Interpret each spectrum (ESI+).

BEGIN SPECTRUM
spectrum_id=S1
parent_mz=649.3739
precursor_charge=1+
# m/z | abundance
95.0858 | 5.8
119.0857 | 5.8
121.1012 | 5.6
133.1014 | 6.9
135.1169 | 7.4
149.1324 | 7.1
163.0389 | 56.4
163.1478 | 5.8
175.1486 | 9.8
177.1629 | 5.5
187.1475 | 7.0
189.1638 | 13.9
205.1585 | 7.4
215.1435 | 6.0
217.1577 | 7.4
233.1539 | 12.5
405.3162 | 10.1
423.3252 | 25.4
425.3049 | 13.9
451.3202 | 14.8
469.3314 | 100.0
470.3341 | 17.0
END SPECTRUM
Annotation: Fragments with one fitting formula: 163.1478 C12H19+, 149.1324 C11H17+, 119.0857 C9H11+, 95.0858 C7H11+. Observed at 331 s.

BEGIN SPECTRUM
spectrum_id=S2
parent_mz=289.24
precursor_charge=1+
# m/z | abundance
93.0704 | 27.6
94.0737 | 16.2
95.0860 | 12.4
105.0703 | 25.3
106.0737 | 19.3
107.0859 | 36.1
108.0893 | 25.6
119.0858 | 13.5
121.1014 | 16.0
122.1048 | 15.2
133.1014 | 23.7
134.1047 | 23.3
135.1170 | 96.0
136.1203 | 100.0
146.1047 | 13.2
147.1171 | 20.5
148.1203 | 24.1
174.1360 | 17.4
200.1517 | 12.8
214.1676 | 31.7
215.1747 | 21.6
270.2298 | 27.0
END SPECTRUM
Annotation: Unassigned. Observed at 334 s.

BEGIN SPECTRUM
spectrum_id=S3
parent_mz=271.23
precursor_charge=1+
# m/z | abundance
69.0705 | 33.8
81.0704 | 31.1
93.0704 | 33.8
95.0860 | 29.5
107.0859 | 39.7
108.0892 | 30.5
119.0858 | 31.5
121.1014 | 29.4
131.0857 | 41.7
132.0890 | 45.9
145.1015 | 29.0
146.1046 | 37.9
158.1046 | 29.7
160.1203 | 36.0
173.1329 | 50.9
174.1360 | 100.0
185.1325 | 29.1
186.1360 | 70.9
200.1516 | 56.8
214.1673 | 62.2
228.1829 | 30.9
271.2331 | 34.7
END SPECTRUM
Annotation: Fragments with one fitting formula: 69.0705 C5H9+. Observed at 334 s.

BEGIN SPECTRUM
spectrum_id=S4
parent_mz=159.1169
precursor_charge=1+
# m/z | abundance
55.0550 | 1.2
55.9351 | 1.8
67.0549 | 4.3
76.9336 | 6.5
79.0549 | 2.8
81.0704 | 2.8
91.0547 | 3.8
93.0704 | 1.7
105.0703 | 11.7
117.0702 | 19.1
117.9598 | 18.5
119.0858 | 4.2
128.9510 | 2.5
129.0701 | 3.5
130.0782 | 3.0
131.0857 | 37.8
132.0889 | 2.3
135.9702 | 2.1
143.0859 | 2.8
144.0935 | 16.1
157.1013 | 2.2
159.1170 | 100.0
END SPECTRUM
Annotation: Fragments with one fitting formula: 157.1013 C12H13+, 143.0859 C11H11+, 131.0857 C10H11+, 129.0701 C10H9+, 119.0858 C9H11+, 117.0702 C9H9+, 105.0703 C8H9+, 91.0547 C7H7+, 81.0704 C6H9+, 79.0549 C6H7+, 67.0549 C5H7+. Observed at 335 s.

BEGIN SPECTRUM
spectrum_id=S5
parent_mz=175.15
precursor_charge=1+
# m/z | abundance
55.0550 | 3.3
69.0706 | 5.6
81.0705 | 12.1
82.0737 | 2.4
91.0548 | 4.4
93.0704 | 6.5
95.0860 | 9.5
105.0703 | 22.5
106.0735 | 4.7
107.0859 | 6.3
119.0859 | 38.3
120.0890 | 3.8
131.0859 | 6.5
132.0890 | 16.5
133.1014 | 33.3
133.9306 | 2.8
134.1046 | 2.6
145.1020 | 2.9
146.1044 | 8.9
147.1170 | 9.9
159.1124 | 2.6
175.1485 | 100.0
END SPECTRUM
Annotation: Fragments with one fitting formula: 131.0859 C10H11+, 119.0859 C9H11+, 107.0859 C8H11+, 105.0703 C8H9+, 95.0860 C7H11+, 93.0704 C7H9+, 91.0548 C7H7+, 81.0705 C6H9+. Observed at 335 s.

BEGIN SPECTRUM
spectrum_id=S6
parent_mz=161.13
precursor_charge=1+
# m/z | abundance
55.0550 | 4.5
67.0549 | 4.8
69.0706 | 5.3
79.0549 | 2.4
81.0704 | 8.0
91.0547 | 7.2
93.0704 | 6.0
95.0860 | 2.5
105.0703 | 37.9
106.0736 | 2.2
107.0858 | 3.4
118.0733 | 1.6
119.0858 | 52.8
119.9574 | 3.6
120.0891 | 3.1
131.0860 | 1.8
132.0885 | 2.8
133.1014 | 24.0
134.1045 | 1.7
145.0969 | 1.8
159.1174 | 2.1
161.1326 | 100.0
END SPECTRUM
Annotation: Fragments with one fitting formula: 81.0704 C6H9+, 67.0549 C5H7+. Observed at 335 s.

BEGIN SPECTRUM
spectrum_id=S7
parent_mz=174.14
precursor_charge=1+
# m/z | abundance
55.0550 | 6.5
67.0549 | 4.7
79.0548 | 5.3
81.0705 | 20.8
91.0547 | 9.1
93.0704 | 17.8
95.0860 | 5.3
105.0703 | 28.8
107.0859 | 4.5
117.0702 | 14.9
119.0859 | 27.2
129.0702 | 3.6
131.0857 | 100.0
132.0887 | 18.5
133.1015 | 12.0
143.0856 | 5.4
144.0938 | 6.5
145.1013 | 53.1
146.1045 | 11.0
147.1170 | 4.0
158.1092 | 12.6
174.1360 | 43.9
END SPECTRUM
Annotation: Fragments with one fitting formula: 131.0857 C10H11+, 119.0859 C9H11+, 117.0702 C9H9+, 105.0703 C8H9+, 95.0860 C7H11+. Observed at 335 s.

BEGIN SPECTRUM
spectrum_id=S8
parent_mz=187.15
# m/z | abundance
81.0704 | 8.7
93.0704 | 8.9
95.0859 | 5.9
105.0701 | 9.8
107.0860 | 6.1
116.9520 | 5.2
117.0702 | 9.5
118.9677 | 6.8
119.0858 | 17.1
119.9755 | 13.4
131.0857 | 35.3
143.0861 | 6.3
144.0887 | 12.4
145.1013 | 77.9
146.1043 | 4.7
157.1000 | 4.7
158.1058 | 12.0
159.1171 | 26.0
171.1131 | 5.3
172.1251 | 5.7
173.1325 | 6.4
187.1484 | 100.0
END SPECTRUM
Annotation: Fragments with one fitting formula: 173.1325 C13H17+, 143.0861 C11H11+, 131.0857 C10H11+, 119.0858 C9H11+, 117.0702 C9H9+, 107.0860 C8H11+, 105.0701 C8H9+, 95.0859 C7H11+, 93.0704 C7H9+, 81.0704 C6H9+. Observed at 335 s.

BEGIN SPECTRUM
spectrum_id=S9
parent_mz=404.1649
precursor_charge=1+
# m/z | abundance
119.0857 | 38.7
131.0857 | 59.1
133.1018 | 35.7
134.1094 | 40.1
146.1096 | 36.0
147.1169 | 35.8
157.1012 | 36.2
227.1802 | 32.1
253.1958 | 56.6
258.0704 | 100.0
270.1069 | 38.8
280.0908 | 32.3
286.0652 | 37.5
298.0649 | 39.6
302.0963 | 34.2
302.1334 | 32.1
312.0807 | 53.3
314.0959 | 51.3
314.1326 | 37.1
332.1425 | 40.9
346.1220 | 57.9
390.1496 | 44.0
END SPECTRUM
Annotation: Fragments with one fitting formula: 157.1012 C12H13+, 131.0857 C10H11+, 119.0857 C9H11+. Observed at 335 s.

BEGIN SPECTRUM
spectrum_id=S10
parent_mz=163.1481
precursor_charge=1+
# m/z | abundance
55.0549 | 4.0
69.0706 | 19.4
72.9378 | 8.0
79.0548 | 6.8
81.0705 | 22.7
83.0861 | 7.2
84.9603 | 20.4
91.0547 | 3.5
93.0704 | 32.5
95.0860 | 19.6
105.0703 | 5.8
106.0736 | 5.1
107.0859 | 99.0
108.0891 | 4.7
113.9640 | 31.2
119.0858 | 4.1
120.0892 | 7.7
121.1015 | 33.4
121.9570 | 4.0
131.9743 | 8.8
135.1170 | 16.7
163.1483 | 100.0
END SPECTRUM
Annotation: Fragments with one fitting formula: 107.0859 C8H11+, 105.0703 C8H9+, 95.0860 C7H11+, 93.0704 C7H9+, 83.0861 C6H11+, 81.0705 C6H9+, 79.0548 C6H7+. Observed at 336 s.

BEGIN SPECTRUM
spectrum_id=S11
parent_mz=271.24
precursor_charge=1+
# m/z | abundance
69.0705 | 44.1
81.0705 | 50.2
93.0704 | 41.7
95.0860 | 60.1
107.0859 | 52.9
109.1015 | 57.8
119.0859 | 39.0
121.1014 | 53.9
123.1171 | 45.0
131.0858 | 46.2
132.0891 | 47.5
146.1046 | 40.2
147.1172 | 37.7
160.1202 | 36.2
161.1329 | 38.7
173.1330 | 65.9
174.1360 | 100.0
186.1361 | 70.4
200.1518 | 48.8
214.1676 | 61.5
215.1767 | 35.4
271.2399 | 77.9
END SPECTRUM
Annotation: Fragments with one fitting formula: 109.1015 C8H13+, 107.0859 C8H11+, 95.0860 C7H11+, 93.0704 C7H9+, 81.0705 C6H9+, 69.0705 C5H9+. Observed at 336 s.

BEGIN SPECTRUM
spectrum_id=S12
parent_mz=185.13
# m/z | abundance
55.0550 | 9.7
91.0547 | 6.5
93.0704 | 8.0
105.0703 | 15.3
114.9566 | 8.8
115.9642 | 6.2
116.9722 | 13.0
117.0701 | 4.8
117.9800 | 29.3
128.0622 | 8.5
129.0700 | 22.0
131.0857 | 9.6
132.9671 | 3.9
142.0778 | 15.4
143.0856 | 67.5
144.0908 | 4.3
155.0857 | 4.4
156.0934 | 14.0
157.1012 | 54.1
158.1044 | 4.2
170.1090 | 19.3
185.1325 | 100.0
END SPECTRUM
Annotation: Fragments with one fitting formula: 105.0703 C8H9+, 93.0704 C7H9+, 91.0547 C7H7+. Observed at 338 s.

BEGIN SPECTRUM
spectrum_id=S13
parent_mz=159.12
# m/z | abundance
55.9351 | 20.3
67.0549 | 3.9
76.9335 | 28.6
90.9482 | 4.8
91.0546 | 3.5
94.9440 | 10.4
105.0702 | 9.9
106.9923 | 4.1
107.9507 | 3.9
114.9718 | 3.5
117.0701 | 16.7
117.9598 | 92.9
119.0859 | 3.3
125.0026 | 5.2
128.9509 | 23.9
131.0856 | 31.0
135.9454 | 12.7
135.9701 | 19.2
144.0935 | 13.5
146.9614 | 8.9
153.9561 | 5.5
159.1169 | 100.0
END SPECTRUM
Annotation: Not annotated. Observed at 338 s.

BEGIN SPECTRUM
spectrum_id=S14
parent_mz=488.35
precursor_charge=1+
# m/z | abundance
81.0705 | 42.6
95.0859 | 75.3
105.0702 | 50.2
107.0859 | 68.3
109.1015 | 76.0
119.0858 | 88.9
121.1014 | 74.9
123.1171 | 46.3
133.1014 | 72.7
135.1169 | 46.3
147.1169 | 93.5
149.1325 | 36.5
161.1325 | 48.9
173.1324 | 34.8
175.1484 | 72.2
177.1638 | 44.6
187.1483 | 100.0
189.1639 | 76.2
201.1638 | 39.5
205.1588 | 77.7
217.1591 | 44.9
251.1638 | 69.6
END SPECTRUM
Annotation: Fragments with one fitting formula: 173.1324 C13H17+, 161.1325 C12H17+, 149.1325 C11H17+, 119.0858 C9H11+, 109.1015 C8H13+, 107.0859 C8H11+, 105.0702 C8H9+, 95.0859 C7H11+, 81.0705 C6H9+. Observed at 338 s.

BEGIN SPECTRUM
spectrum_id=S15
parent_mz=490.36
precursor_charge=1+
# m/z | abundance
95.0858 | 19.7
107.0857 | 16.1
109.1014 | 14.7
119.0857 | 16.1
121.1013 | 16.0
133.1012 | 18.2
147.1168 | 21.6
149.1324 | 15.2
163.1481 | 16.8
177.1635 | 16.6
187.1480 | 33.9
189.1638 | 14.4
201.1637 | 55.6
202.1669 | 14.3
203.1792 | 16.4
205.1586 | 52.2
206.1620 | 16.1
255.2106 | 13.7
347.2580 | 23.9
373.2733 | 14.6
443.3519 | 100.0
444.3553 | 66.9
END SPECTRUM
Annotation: Ion formula C30H49O5+; adduct and structure open. What was isolated is the M+1 isotope of that ion. Estimated probability 0.93. Observed at 340 s.

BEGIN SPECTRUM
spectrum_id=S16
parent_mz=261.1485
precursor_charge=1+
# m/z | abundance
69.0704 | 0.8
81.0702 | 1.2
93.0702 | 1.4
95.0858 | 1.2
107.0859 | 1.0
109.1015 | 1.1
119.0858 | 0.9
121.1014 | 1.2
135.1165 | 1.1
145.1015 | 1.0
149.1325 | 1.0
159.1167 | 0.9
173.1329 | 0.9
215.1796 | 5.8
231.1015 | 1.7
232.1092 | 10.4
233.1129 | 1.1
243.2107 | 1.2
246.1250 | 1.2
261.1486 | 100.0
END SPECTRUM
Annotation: Fragments with one fitting formula: 173.1329 C13H17+, 149.1325 C11H17+, 119.0858 C9H11+, 109.1015 C8H13+, 107.0859 C8H11+, 95.0858 C7H11+, 93.0702 C7H9+, 81.0702 C6H9+, 69.0704 C5H9+. Observed at 342 s.

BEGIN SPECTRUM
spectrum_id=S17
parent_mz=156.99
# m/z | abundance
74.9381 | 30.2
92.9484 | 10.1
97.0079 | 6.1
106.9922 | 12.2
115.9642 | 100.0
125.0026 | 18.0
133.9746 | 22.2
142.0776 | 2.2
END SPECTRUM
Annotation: Reads as inorganic or metal-containing ion. A better scan would help confirm this. Estimated probability 0.56. Observed at 342 s.

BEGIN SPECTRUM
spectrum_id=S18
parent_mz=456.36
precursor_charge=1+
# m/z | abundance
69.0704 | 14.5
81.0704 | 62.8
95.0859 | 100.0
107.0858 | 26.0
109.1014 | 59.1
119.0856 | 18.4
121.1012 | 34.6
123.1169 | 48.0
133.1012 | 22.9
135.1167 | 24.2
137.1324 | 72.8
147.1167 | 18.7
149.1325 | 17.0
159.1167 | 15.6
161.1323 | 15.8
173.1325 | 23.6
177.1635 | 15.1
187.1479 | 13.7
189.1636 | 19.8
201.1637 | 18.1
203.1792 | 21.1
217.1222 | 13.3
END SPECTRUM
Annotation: Fragments with one fitting formula: 173.1325 C13H17+, 161.1323 C12H17+, 149.1325 C11H17+, 137.1324 C10H17+, 119.0856 C9H11+, 109.1014 C8H13+, 107.0858 C8H11+, 95.0859 C7H11+, 81.0704 C6H9+, 69.0704 C5H9+. Observed at 342 s.

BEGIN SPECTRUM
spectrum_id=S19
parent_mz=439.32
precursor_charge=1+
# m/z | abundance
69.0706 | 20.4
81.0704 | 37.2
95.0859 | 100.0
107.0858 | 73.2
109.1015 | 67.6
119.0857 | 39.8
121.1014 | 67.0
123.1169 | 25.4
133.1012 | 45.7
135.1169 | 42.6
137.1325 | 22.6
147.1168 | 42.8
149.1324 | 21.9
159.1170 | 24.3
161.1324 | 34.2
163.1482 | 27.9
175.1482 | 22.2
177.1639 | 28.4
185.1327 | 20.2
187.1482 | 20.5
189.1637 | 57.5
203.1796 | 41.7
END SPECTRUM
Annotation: Fragments with one fitting formula: 163.1482 C12H19+, 161.1324 C12H17+, 149.1324 C11H17+, 137.1325 C10H17+, 119.0857 C9H11+, 109.1015 C8H13+, 107.0858 C8H11+, 95.0859 C7H11+, 81.0704 C6H9+. Observed at 343 s.

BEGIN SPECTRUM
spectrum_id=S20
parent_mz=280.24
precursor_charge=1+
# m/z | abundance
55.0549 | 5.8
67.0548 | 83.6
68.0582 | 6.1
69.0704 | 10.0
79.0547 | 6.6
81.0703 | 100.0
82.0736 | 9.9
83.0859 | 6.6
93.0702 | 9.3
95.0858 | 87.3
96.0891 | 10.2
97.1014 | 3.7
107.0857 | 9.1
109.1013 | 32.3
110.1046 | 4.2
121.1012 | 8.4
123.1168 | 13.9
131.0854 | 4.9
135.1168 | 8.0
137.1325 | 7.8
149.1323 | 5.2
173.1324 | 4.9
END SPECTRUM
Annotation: Fragments with one fitting formula: 149.1323 C11H17+, 137.1325 C10H17+, 109.1013 C8H13+, 107.0857 C8H11+, 95.0858 C7H11+, 93.0702 C7H9+, 83.0859 C6H11+, 81.0703 C6H9+, 79.0547 C6H7+, 69.0704 C5H9+, 67.0548 C5H7+. Observed at 343 s.

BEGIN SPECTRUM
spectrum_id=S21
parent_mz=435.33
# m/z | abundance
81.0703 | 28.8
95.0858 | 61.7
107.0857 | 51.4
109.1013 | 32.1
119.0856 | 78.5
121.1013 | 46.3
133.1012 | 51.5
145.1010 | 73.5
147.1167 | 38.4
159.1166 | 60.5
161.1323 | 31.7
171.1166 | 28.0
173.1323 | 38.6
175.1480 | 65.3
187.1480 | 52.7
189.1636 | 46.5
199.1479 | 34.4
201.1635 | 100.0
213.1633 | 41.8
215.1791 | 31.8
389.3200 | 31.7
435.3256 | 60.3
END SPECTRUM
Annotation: Fragments with one fitting formula: 173.1323 C13H17+, 171.1166 C13H15+, 161.1323 C12H17+, 119.0856 C9H11+, 109.1013 C8H13+, 107.0857 C8H11+, 95.0858 C7H11+, 81.0703 C6H9+. Observed at 344 s.

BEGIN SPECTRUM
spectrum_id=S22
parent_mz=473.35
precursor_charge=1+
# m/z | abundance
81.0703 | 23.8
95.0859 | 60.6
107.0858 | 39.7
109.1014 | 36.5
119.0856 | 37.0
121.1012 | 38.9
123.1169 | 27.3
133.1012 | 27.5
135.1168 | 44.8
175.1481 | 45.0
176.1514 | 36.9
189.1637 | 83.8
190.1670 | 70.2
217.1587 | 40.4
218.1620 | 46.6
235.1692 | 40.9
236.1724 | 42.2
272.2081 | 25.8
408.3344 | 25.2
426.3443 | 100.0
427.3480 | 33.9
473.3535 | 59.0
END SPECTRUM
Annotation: Fragments with one fitting formula: 119.0856 C9H11+, 109.1014 C8H13+, 107.0858 C8H11+, 95.0859 C7H11+, 81.0703 C6H9+. Observed at 346 s.

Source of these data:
Organism: Euphorbiaceae
MS platform: Q-Exactive Plus
Study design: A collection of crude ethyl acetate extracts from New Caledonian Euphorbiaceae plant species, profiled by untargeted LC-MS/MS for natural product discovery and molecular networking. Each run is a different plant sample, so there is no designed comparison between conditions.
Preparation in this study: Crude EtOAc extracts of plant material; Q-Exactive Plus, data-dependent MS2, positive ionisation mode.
Method: Q-Exactive Plus, ddMS2, positive mode
Extract: ethyl acetate
Material: plant crude extract
Setting: New Caledonia
Title: New Caledonian Euphorbiaceae part1
Tags: euphorbiaceae, new-caledonia
